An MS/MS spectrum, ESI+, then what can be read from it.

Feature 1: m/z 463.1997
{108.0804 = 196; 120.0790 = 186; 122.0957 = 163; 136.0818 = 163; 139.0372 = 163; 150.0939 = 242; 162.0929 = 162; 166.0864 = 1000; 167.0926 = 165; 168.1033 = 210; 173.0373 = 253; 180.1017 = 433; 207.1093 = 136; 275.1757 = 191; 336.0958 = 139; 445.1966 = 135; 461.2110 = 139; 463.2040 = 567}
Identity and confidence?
Low-mass fragments fit 122.0957 C8H12N+, 108.0804 C7H10N+. Retention time: 4.7 min.

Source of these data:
Listed for the study as a whole: Homo sapiens, Rattus norvegicus
Acquired on: maXis
Preparation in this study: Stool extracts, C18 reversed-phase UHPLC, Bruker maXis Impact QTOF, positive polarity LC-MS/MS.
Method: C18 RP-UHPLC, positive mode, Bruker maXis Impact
Material: stool
Study: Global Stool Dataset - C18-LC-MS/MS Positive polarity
